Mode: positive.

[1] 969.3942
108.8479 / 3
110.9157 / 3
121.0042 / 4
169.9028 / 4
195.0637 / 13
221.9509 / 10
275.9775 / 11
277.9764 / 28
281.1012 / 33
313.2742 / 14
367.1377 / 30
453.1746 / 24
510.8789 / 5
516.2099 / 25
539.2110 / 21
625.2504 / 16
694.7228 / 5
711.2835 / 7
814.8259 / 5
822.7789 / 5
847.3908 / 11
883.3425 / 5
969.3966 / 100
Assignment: Likely formula C44H66O22 ([M+Na]+, ion C44H66NaO22+). This scan alone may not settle the call. RT = 10.2 min.
Chance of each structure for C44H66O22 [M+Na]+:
  CC1CC(=O)OC(C)CC(=O)OC(C)CC(=O)OC(C)CC(=O)OC(C)CC(=O)OC(C)CC(=O)OC(C)CC(=O)OC(C)CC(=O)OC(C)CC(=O)OC(C)CC(=O)OC(C)CC(=O)O1 (in silico) (13%)
  other (87%)

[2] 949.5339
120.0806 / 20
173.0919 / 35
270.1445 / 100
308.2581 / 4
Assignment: Fragments with one fitting formula: 173.0919 C7H13N2O3+, 120.0806 C8H10N+. Formula: undetermined. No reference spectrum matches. RT = 10.3 min

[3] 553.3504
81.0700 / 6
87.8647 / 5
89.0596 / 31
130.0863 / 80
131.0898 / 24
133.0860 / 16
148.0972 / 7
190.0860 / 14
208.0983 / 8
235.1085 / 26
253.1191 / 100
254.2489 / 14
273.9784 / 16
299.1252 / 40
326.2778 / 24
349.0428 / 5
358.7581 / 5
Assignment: Fragments with one fitting formula: 133.0860 C6H13O3+, 130.0863 C6H12NO2+, 89.0596 C4H9O2+. Formula: undetermined. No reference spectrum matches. RT = 10.4 min

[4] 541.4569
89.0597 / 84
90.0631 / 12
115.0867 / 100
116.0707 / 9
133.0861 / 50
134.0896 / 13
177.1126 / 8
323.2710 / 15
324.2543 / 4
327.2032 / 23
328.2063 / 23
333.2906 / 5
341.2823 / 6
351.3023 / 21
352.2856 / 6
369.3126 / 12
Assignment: Fragments with one fitting formula: 133.0861 C6H13O3+, 115.0867 C5H11N2O+, 89.0597 C4H9O2+. Formula: undetermined. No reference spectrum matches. RT = 10.4 min

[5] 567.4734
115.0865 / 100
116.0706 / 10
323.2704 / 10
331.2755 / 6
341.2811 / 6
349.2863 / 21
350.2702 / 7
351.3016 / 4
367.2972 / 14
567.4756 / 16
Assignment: Tentatively CCCCCCC=CC(CCCCCCC(=O)NC(CCCN)C(=O)O)OC(=O)CCCCCCCCCCC or a related isomer (C33H62N2O5, [M+H]+). Likely class: Carboxylic acids and derivatives. RT = 10.4 min.
Chance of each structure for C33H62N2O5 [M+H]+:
  CCCCCCC=CC(CCCCCCC(=O)NC(CCCN)C(=O)O)OC(=O)CCCCCCCCCCC (40%)
  CCCCCCCC=CC(CCCCCCC(=O)NC(CCCN)C(=O)O)OC(=O)CCCCCCCCCC (3%)
  other (57%)

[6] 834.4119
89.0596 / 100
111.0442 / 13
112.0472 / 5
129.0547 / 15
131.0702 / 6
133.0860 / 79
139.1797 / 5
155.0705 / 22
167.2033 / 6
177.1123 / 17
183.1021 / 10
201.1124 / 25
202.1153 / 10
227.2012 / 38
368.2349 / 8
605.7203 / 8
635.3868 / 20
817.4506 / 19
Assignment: Fragments with one fitting formula: 155.0705 C8H11O3+, 133.0860 C6H13O3+, 89.0596 C4H9O2+. Formula: undetermined. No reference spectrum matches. RT = 10.4 min

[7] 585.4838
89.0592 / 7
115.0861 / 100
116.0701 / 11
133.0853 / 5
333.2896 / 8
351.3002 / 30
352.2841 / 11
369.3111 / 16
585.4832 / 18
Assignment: Tentative composition C33H65N2O6+. Another ion of the same compound would help confirm this. RT = 10.4 min

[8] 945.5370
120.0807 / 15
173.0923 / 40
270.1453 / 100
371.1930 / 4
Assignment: Fragments with one fitting formula: 173.0923 C7H13N2O3+, 120.0807 C8H10N+. Formula: undetermined. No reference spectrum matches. RT = 10.5 min

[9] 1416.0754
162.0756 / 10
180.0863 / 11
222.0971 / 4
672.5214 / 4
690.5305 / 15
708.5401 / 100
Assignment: Composition C82H147N2O16+; not identified further. Another ion of the same compound would help confirm this. Much of the strong signal is not assigned to this ion. RT = 10.5 min

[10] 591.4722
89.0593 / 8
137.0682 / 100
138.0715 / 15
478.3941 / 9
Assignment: Tentatively 5-amino-2-(8-dodecanoyloxyhexadecanoylamino)pentanoic acid, CCCCCCCCCCCC(=O)OC(CCCCCCCC)CCCCCCC(=O)NC(CCCN)C(=O)O or a related isomer (C33H64N2O5, [M+Na]+). Likely class: Carboxylic acids and derivatives. Another ion of the same compound would help confirm this. RT = 10.6 min

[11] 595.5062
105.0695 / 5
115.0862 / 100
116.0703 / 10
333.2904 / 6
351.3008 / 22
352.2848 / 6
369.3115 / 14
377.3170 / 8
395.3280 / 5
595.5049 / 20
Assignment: Assigned ions: 369.3115 C21H41N2O3+, 351.3008 C21H39N2O2+, 116.0703 C5H10NO2+, 115.0862 C5H11N2O+. Tentatively CCCCCCCCC=CC(CCCCCCC(=O)NC(CCCN)C(=O)O)OC(=O)CCCCCCCCCCC or a related isomer (C35H66N2O5, [M+H]+). Likely class: Carboxylic acids and derivatives. RT = 10.6 min.
Chance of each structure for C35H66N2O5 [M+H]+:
  CCCCCCCCC=CC(CCCCCCC(=O)NC(CCCN)C(=O)O)OC(=O)CCCCCCCCCCC (20%)
  other (80%)

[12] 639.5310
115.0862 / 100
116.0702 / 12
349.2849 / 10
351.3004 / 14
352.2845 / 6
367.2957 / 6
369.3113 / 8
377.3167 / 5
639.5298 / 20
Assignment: Likely formula C37H70N2O6 ([M+H]+, ion C37H71N2O6+). Likely class: Carboxylic acids and derivatives. RT = 10.6 min

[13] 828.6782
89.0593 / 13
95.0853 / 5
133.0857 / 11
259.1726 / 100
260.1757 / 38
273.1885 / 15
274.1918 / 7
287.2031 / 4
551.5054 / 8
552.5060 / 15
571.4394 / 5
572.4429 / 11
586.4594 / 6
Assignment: Fragments with one fitting formula: 95.0853 C7H11+, 89.0593 C4H9O2+. Formula: undetermined. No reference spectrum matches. RT = 10.7 min

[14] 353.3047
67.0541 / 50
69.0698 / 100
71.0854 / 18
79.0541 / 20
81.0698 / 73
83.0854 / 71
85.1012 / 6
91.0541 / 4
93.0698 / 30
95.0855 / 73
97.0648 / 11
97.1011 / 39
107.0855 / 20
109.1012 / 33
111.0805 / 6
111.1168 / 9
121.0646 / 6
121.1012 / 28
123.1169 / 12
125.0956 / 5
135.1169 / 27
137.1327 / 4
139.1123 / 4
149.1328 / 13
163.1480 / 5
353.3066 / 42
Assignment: Fragment formulas: 95.0855 C7H11+, 81.0698 C6H9+, 69.0698 C5H9+. Likely the lipid MG 19:1 (C22H42O4, [M+H-H2O]+). RT = 10.7 min

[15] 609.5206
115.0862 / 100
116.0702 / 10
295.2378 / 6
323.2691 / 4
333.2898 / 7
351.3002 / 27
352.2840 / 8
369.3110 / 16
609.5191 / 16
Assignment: Main product ions: 369.3110 C21H41N2O3+, 351.3002 C21H39N2O2+, 115.0862 C5H11N2O+. Likely formula C36H68N2O5 ([M+H]+, ion C36H69N2O5+). Likely class: Carboxylic acids and derivatives. RT = 10.7 min.
Chance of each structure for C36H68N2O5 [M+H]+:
  CCCCCC=CCCCCCCCC(=O)OC(CCCCCCCC)CCCCCCC(=O)NC(CCCN)C(=O)O (10%)
  other (90%)

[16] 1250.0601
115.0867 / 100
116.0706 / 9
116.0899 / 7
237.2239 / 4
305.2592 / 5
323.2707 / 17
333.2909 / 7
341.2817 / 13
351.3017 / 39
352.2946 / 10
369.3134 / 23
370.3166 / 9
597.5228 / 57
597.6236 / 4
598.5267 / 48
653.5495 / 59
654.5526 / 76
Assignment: Fragments with one fitting formula: 116.0706 C5H10NO2+, 115.0867 C5H11N2O+. Formula: undetermined. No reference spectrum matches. RT = 10.8 min

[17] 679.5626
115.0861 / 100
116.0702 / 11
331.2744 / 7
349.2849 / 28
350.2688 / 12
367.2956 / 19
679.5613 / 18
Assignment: Assigned ions: 367.2956 C21H39N2O3+, 349.2849 C21H37N2O2+, 115.0861 C5H11N2O+. Likely formula C40H74N2O6 ([M+H]+, ion C40H75N2O6+). RT = 10.8 min

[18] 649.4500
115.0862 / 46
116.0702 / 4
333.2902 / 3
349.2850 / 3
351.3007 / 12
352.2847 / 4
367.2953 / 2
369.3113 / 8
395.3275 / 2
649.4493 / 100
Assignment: Tentative composition C32H66NaO11+. Another ion of the same compound would help confirm this. RT = 10.8 min

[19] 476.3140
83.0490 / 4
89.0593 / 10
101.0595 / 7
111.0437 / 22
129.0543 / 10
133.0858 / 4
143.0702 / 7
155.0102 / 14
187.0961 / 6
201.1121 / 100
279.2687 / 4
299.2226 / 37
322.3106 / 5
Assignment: Tentative composition C24H47NO6P+. Another ion of the same compound would help confirm this. RT = 10.8 min

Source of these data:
Organism: Burkholderia
Mass spectrometer: Orbitrap ID-X
Method: Orbitrap ID-X LC-MS/MS
Medium: M20
Extract: methanol pellet extraction
Dataset: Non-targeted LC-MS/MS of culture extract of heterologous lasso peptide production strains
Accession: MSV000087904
